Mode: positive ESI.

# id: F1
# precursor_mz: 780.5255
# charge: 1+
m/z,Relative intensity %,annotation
107.0855,48,C8H11+
123.1167,47,C9H15+
135.1167,65,C10H15+
137.1324,51,C10H17+
151.1118,68,C10H15O+
165.1273,100,C11H17O+
181.1223,80,C11H17O2+
207.1381,52,C13H19O2+
221.1532,54,C14H21O2+
371.2217,63,C23H31O4+
END
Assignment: C43H74NO11+; most likely C43H70O11 as [M+NH4]+. No structure assigned. tR 9.2 min.
Possible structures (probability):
CCC(C(=O)O)C1OC(C(C)C(O)C(C)C(=O)C(CC)C2OC3(C=CC(=O)C4(CCC(C)(C5CCC(O)(CC)C(C)O5)O4)O3)C(C)CC2C)C(C)CC1C as [M+NH4]+: 39%
CCC(C(=O)NOC)C1CCC(C)C(C(C)C(O)C(C)C(=O)C(CC)C2OC3(C=CC(O)C4(CCC(C)(C5CCC(O)(CC)C(C)O5)O4)O3)C(C)CC2C)O1 as [M+H]+: 12%
CCC(C(=O)O)C1CCC(C)C(C(C)C(O)C(C)C(=O)C2(C3OC4(C=CC(O)C5(CCC(C)(C6CCC(O)(CC)C(C)O6)O5)O4)C(C)CC3C)CC2C)O1 as [M+NH4]+: 6%
CCC(C(=O)N(C)O)C1CCC(C)C(C(C)C(O)C(C)C(=O)C(CC)C2OC3(C=CC(O)C4(CCC(C)(C5CCC(O)(CC)C(C)O5)O4)O3)C(C)CC2C)O1 as [M+H]+: 4%
not listed: 39%

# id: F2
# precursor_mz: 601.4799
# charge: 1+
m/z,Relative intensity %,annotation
198.7926,6,
271.8483,6,
321.2405,64,C18H34NaO3+
386.7566,6,
583.4711,13,C36H64NaO4+ (H2O lost)
601.4805,100,precursor
END
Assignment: Best ion formula, uncertain: C36H66NaO5+. tR 9.6 min.

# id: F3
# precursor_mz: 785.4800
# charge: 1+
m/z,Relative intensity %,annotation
249.1467,4,C13H22NaO3+
265.1409,62,C13H22NaO4+
279.1573,23,C14H24NaO4+
303.1565,14,C16H24NaO4+
345.2041,5,C19H30NaO4+
429.2222,4,C32H29O+
485.3217,10,
511.3029,4,
529.3128,100,C29H46NaO7+
785.4799,28,precursor
END
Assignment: C43H70NaO11+; most likely C43H70O11 as [M+Na]+. No structure assigned. Likely class: Prenol lipids. tR 9.2 min.
Possible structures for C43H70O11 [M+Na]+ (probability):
CCC(C(=O)O)C1OC(C(C)C(O)C(C)C(=O)C(CC)C2OC3(C=CC(=O)C4(CCC(C)(C5CCC(O)(CC)C(C)O5)O4)O3)C(C)CC2C)C(C)CC1C: 48%
not listed: 52%

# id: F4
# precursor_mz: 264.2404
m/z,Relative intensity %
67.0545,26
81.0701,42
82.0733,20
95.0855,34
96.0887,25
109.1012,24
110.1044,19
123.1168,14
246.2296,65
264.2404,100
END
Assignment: Ion formula C18H31O+; adduct and structure open. Likely class: Fatty Acyls. The selected precursor is its M+1 isotope peak. tR 8.6 min.

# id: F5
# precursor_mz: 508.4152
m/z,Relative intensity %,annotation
86.0965,52,C5H12N+
96.0809,15,C6H10N+
107.0860,13,C8H11+
110.0964,20,C7H12N+
147.1170,11,C11H15+
161.1320,16,C12H17+
187.1476,27,C14H19+
199.1481,12,C15H19+
422.3414,99,C29H44NO+ (C5H10O lost)
508.4150,100,precursor
END
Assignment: Best ion formula, uncertain: C34H54NO2+. tR 9.0 min.

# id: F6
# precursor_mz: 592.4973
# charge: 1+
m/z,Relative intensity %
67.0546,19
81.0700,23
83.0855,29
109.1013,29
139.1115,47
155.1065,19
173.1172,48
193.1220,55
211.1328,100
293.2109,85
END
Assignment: By mass alone: 173.1172 C9H17O3+, 155.1065 C9H15O2+, 139.1115 C9H15O+, 109.1013 C8H13+, 83.0855 C6H11+, 81.0700 C6H9+, 67.0546 C5H7+. Candidate ion formulas, none certain: C33H70NO5S+ (100% of fragment height). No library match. tR 8.6 min.

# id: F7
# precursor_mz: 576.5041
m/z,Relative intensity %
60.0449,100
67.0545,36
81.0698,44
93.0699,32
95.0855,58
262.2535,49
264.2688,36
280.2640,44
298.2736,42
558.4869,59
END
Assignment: By mass alone: 95.0855 C7H11+, 93.0699 C7H9+, 81.0698 C6H9+, 67.0545 C5H7+, 60.0449 C2H6NO+. No confident formula. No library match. tR 8.5 min.

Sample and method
Source given for the study: environmental samples
Acquired on: Q Exactive
Preparation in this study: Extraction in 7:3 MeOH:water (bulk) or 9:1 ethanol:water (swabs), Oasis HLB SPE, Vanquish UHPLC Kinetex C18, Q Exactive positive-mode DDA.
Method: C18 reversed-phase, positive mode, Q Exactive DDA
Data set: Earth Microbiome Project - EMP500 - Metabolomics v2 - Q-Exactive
